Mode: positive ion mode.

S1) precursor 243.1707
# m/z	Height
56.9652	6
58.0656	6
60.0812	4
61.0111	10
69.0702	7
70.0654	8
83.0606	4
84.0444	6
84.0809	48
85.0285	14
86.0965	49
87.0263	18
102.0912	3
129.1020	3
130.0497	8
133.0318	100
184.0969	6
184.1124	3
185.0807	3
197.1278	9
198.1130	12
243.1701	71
Losses from the precursor: C2H7N to 198.1130. Low-mass fragments fit 130.0497 C5H8NO3+, 86.0965 C5H12N+, 85.0285 C4H5O2+, 84.0809 C5H10N+, 84.0444 C4H6NO+, 70.0654 C4H8N+, 69.0702 C5H9+, 58.0656 C3H8N+. Commonly read as 86.0965 (leucine or isoleucine immonium), 84.0809 (lysine or pipecolate immonium), though other structures fit. No confident formula. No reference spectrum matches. Elutes at 57 s.

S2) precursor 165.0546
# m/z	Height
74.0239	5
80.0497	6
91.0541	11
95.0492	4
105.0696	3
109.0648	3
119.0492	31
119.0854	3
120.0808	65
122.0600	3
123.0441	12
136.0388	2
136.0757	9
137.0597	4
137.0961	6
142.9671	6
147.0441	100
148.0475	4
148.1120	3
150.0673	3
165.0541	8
Losses from the precursor: H2O to 147.0441, C2H2O to 123.0441, CH2O2 to 119.0492, C2H2O3 to 91.0541. Low-mass fragments fit 123.0441 C7H7O2+, 91.0541 C7H7+. No confident formula. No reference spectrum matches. Elutes at 58 s.

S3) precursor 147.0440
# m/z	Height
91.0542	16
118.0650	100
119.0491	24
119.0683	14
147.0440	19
Tentative composition C9H7O2+. Much of the strong signal is not assigned to this ion. Elutes at 58 s.

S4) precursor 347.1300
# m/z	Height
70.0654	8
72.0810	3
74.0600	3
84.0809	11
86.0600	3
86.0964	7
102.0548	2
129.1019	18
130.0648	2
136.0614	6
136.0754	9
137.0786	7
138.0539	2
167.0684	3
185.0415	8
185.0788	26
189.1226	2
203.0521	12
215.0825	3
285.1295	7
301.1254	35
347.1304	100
Losses from the precursor: CH2O2 to 301.1254. Low-mass fragments fit 136.0754 C8H10NO+, 136.0614 C5H6N5+, 130.0648 C9H8N+, 129.1019 C6H13N2O+, 102.0548 C4H8NO2+, 86.0964 C5H12N+, 86.0600 C4H8NO+, 84.0809 C5H10N+, 74.0600 C3H8NO+, 72.0810 C4H10N+, 70.0654 C4H8N+. Commonly read as 136.0754 (tyrosine immonium), 136.0614 (protonated adenine), 86.0964 (leucine or isoleucine immonium), though other structures fit. No confident formula. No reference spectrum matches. Elutes at 59 s.

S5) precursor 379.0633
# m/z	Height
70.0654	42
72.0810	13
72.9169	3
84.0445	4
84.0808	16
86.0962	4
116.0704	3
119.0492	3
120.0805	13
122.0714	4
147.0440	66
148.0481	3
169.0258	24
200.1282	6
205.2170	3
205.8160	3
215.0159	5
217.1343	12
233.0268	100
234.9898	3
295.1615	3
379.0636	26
Low-mass fragments fit 120.0805 C8H10N+, 84.0808 C5H10N+, 72.0810 C4H10N+, 70.0654 C4H8N+. Commonly read as 84.0808 (lysine or pipecolate immonium), 70.0654 (proline immonium), though other structures fit. Tentative formulas, best first: C9H17N4NaO9P+ (score 0.14, explains 81%). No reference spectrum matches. Elutes at 59 s.

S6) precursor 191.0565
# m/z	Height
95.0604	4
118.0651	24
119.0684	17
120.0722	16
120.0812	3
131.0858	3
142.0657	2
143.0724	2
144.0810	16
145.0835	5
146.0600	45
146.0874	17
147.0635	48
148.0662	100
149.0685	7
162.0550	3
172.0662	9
Low-mass fragments fit 118.0651 C8H8N+. No confident formula. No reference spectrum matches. Elutes at 59 s.

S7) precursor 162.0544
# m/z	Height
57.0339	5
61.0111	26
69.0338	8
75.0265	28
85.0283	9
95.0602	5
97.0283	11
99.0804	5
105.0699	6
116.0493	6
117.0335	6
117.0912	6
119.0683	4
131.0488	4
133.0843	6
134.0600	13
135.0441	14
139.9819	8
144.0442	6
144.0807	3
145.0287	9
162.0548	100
Composition C9H8NO2+; not identified further. Elutes at 59 s.

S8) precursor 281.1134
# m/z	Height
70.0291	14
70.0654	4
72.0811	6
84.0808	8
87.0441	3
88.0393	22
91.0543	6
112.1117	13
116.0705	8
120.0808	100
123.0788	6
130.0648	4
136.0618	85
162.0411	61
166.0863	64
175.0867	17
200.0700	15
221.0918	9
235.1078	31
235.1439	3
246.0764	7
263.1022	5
Tentatively Asp-Phe, NC(CC(=O)O)C(=O)NC(Cc1ccccc1)C(=O)O or a related isomer (C13H16N2O5, [M+H]+). Elutes at 59 s.
Possible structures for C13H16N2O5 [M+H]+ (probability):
- Asp-Phe, NC(CC(=O)O)C(=O)NC(Cc1ccccc1)C(=O)O: 69%
- beta-aspartyl-phenylalanine, NC(CC(=O)NC(Cc1ccccc1)C(=O)O)C(=O)O: 15%
- none of these: 16%
Peaks:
- 70.0291 = C3H4NO+
- 72.0811 = C4H10N+
- 84.0808 = C5H10N+
- 88.0393 = C3H6NO2+
- 91.0543 = C7H7+
- 112.1117 = C7H14N+
- 116.0705 = C5H10NO2+
- 120.0808 = C8H10N+
- 166.0863 = C9H12NO2+
- 175.0867 = C10H11N2O+
- 200.0700 = C12H10NO2+
- 221.0918 = C11H13N2O3+
- 235.1078 = C12H15N2O3+
- 246.0764 = C13H12NO4+
- 263.1022 = C13H15N2O4+

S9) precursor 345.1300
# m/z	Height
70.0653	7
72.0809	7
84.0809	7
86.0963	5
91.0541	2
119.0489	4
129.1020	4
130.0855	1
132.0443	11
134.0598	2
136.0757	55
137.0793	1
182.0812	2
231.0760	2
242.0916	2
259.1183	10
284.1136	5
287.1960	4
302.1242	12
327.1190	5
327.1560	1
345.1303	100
Losses from the precursor: HNCO to 302.1242. Low-mass fragments fit 136.0757 C8H10NO+, 129.1020 C6H13N2O+, 86.0963 C5H12N+, 84.0809 C5H10N+, 72.0809 C4H10N+, 70.0653 C4H8N+. Commonly read as 136.0757 (tyrosine immonium), though other structures fit. Tentative formulas, best first: C15H17N6O4+ (score 0.46, explains 96%); C14H21N2O8+ (score 0.13, explains 88%). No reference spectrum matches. Elutes at 60 s.

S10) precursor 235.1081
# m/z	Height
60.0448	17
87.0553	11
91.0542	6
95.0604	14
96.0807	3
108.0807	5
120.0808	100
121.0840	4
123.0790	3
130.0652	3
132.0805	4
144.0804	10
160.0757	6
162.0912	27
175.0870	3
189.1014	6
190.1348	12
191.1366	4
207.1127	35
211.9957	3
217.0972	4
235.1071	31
Tentatively CYCLO(-PHE-SER), O=C1NC(Cc2ccccc2)C(=O)NC1CO or a related isomer (C12H14N2O3, [M+H]+). Likely class: Carboxylic acids and derivatives. Elutes at 61 s.
Possible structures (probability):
- CYCLO(-PHE-SER), O=C1NC(Cc2ccccc2)C(=O)NC1CO as [M+H]+: 60%
- Ser-phe, NC(CO)C(=O)NC(Cc1ccccc1)C(=O)O as [M+H-H2O]+: 6%
- none of these: 34%
Peaks:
- 60.0448 = C2H6NO+
- 87.0553 = C3H7N2O+
- 91.0542 = C7H7+
- 95.0604 = C5H7N2+
- 108.0807 = C7H10N+
- 120.0808 = C8H10N+
- 144.0804 = C10H10N+
- 160.0757 = C10H10NO+
- 162.0912 = C10H12NO+
- 189.1014 = C11H13N2O+
- 207.1127 = C11H15N2O2+
- 235.1071 = C12H15N2O3+ (precursor)

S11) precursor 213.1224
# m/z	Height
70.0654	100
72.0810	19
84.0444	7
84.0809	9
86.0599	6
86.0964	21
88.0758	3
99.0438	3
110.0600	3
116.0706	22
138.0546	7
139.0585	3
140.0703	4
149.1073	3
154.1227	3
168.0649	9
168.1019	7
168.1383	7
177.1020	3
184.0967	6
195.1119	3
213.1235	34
Tentatively Pro-Pro, O=C(O)C1CCCN1C(=O)C1CCCN1 or a related isomer (C10H16N2O3, [M+H]+). Likely class: Carboxylic acids and derivatives. Elutes at 61 s.
Possible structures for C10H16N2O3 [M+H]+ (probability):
- Pro-Pro, O=C(O)C1CCCN1C(=O)C1CCCN1: 50%
- none of these: 50%
Peaks:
- 70.0654 = C4H8N+
- 72.0810 = C4H10N+
- 84.0444 = C4H6NO+
- 84.0809 = C5H10N+
- 86.0599 = C4H8NO+
- 86.0964 = C5H12N+
- 116.0706 = C5H10NO2+
- 138.0546 = C7H8NO2+
- 168.0649 = C8H10NO3+
- 168.1019 = C9H14NO2+
- 184.0967 = C9H14NO3+
- 213.1235 = C10H17N2O3+ (precursor)

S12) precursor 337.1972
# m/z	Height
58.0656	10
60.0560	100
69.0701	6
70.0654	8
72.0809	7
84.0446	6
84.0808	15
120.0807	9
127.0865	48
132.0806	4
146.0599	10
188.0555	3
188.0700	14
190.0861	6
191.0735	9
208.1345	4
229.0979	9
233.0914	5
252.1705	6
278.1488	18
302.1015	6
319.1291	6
Low-mass fragments fit 127.0865 C6H11N2O+, 120.0807 C8H10N+, 84.0808 C5H10N+, 84.0446 C4H6NO+, 72.0809 C4H10N+, 70.0654 C4H8N+, 69.0701 C5H9+, 58.0656 C3H8N+. Commonly read as 84.0808 (lysine or pipecolate immonium), though other structures fit. No confident formula. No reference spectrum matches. Elutes at 63 s.

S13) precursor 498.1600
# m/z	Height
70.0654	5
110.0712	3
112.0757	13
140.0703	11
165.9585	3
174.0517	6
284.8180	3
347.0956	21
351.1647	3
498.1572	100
Tentative composition C20H29NNaO12+. Elutes at 63 s.
Possible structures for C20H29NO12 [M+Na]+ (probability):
- CC(=O)Nc1ccc(OC2OC(CO)C(OC3OC(CO)C(O)C(O)C3O)C(O)C2O)cc1: 9%
- NC(=O)C(OC1OC(COC2OC(CO)C(O)C(O)C2O)C(O)C(O)C1O)c1ccccc1: 7%
- CC(=O)Nc1ccc(OC2OC(COC3OC(CO)C(O)C(O)C3O)C(O)C(O)C2O)cc1 (in silico): 3%
- none of these: 81%
Peaks:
- 70.0654 = C4H8N+
- 112.0757 = C6H10NO+
- 140.0703 = C7H10NO2+
- 174.0517 = C8H9NNaO2+
- 347.0956 = C12H20NaO10+
- 351.1647 = C15H27O9+
- 498.1572 = C20H29NNaO12+ (precursor)

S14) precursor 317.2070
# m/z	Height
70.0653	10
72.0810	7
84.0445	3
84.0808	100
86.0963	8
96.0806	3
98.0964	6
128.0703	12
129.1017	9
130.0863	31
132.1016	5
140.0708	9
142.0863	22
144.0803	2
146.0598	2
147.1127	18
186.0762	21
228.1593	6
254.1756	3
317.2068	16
Likely formula C15H28N2O5 ([M+H]+, ion C15H29N2O5+). Likely class: Carboxylic acids and derivatives. Elutes at 64 s.
Possible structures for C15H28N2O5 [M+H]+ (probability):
- 9-[[(5S)-5-amino-5-carboxypentyl]amino]-9-oxononanoic acid, NC(CCCCNC(=O)CCCCCCCC(=O)O)C(=O)O: 13%
- 9-[[(1S)-5-amino-1-carboxypentyl]amino]-9-oxononanoic acid, NCCCCC(NC(=O)CCCCCCCC(=O)O)C(=O)O (in silico): 4%
- none of these: 83%
Peaks:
- 70.0653 = C4H8N+
- 72.0810 = C4H10N+
- 84.0808 = C5H10N+
- 86.0963 = C5H12N+
- 98.0964 = C6H12N+
- 128.0703 = C6H10NO2+
- 129.1017 = C6H13N2O+
- 130.0863 = C6H12NO2+
- 132.1016 = C6H14NO2+
- 140.0708 = C7H10NO2+
- 142.0863 = C7H12NO2+
- 147.1127 = C6H15N2O2+
- 186.0762 = C8H12NO4+
- 228.1593 = C12H22NO3+
- 317.2068 = C15H29N2O5+ (precursor)

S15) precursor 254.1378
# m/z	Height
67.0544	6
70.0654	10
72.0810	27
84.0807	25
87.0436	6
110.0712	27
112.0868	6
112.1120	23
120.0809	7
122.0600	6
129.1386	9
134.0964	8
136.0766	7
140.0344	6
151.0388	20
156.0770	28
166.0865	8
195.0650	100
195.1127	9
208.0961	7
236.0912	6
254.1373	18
Likely formula C13H19NO4 ([M+H]+, ion C13H20NO4+). A better scan would help confirm this. Elutes at 64 s.
Peaks:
- 67.0544 = C5H7+
- 70.0654 = C4H8N+
- 72.0810 = C4H10N+
- 84.0807 = C5H10N+
- 87.0436 = C4H7O2+
- 112.1120 = C7H14N+
- 120.0809 = C8H10N+
- 122.0600 = C7H8NO+
- 134.0964 = C9H12N+
- 136.0766 = C8H10NO+
- 140.0344 = C6H6NO3+
- 151.0388 = C8H7O3+
- 166.0865 = C9H12NO2+
- 195.0650 = C10H11O4+
- 208.0961 = C11H14NO3+
- 254.1373 = C13H20NO4+ (precursor)

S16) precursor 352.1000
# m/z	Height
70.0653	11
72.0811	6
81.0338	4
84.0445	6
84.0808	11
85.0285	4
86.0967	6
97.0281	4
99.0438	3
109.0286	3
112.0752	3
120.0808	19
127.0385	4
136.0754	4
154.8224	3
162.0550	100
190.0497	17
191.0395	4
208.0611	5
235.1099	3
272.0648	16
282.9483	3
Tentative formulas, best first: C20H18NO3S+ (score 0.66, explains 93%); C14H19NNaO8+ (score 0.30, explains 97%). Top candidate: [M+H]+ of C20H17NO3S. If C20H18NO3S+: fragments: 190.0497 C10H8NO3+, 162.0550 C9H8NO2+, 136.0754 C8H10NO+, 127.0385 C6H7O3+, 120.0808 C8H10N+, 84.0808 C5H10N+, 84.0445 C4H6NO+, 72.0811 C4H10N+, 70.0653 C4H8N+. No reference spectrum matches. Elutes at 64 s.

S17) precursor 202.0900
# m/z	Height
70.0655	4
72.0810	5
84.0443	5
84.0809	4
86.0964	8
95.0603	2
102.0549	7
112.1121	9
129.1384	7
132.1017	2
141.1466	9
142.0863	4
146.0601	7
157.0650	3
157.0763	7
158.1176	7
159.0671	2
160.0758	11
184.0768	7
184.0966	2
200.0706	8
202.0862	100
Likely calcium adduct ion: CaC11H16N+. Elutes at 65 s.

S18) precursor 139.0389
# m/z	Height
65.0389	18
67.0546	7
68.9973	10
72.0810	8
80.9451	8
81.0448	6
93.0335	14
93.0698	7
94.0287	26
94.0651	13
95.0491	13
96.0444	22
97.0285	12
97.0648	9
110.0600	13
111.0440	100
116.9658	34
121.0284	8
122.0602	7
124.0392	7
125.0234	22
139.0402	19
Likely formula C7H6O3 ([M+H]+, ion C7H7O3+). A better scan would help confirm this. Elutes at 66 s.
Possible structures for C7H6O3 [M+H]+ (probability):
- 3-(furan-2-yl)prop-2-enoic acid, O=C(O)C=Cc1ccco1: 12%
- 5-(2-oxopropylidene)furan-2-one, CC(=O)C=C1C=CC(=O)O1: 4%
- none of these: 84%
Peaks:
- 65.0389 = C5H5+
- 67.0546 = C5H7+
- 68.9973 = C3HO2+
- 93.0335 = C6H5O+
- 95.0491 = C6H7O+
- 97.0285 = C5H5O2+
- 111.0440 = C6H7O2+
- 121.0284 = C7H5O2+
- 125.0234 = C6H5O3+
- 139.0402 = C7H7O3+ (precursor)

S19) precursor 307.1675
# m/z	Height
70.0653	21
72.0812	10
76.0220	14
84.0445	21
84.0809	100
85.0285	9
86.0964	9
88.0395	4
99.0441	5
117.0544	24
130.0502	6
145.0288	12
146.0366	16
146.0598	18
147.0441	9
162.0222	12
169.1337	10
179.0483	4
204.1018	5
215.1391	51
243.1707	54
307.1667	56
Tentative formulas, best first: C13H27N2O4S+ (score 0.52, explains 97%). Top candidate: [M+H]+ of C13H26N2O4S. If C13H27N2O4S+: fragments: 243.1707 C12H23N2O3+, 215.1391 C10H19N2O3+, 179.0483 C5H11N2O3S+, 169.1337 C9H17N2O+, 162.0222 C5H8NO3S+, 147.0441 C9H7O2+, 146.0598 C9H8NO+, 145.0288 C9H5O2+, 130.0502 C5H8NO3+, 117.0544 C5H9O3+, 99.0441 C5H7O2+, 86.0964 C5H12N+, 85.0285 C4H5O2+, 84.0809 C5H10N+, 84.0445 C4H6NO+, 76.0220 C2H6NS+, 72.0812 C4H10N+, 70.0653 C4H8N+. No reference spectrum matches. Elutes at 66 s.

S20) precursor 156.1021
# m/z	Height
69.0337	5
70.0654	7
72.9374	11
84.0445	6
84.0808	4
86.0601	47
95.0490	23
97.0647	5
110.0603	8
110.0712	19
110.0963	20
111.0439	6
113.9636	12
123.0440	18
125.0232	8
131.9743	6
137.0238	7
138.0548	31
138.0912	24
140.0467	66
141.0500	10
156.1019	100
Losses from the precursor: H2O to 138.0912, CH2O2 to 110.0963, C2H6O to 110.0603. Low-mass fragments fit 138.0912 C8H12NO+, 111.0439 C6H7O2+, 110.0963 C7H12N+, 110.0712 C5H8N3+, 110.0603 C6H8NO+, 97.0647 C6H9O+, 95.0490 C6H7O+, 86.0601 C4H8NO+, 84.0808 C5H10N+, 84.0445 C4H6NO+, 70.0654 C4H8N+, 69.0337 C4H5O+. Commonly read as 110.0712 (histidine immonium), though other structures fit. No confident formula. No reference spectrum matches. Elutes at 66 s.

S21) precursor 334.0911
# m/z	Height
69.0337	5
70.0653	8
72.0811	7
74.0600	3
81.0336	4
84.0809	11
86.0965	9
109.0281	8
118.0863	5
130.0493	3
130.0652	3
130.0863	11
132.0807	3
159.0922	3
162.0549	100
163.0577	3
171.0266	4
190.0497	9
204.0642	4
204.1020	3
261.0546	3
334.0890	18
Low-mass fragments fit 130.0863 C6H12NO2+, 109.0281 C6H5O2+, 86.0965 C5H12N+, 84.0809 C5H10N+, 72.0811 C4H10N+, 70.0653 C4H8N+. Tentative formulas, best first: C16H16NO7+ (score 0.41, explains 83%). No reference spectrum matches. Elutes at 66 s.

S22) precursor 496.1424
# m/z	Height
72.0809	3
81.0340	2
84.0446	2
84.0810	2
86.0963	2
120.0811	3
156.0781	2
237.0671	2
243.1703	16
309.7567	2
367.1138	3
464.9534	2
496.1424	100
Low-mass fragments fit 120.0811 C8H10N+, 86.0963 C5H12N+, 84.0810 C5H10N+, 84.0446 C4H6NO+, 81.0340 C5H5O+, 72.0809 C4H10N+. Commonly read as 120.0811 (phenylalanine immonium), 84.0810 (lysine or pipecolate immonium), 84.0446 (glutamate or glutamine fragment), though other structures fit. No confident formula. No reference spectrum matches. Elutes at 67 s.

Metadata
Source given for the study: C57BL/6N
Mass spectrometer: Q Exactive
Preparation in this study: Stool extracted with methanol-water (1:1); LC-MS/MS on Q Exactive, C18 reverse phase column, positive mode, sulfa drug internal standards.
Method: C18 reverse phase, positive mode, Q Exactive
Material: control food
Latitude and longitude as deposited: 42.06 N, 87.67 W
Time: surgery
Extract: methanol-water (1:1)
Dataset: ONR Primary - Stool
Accession: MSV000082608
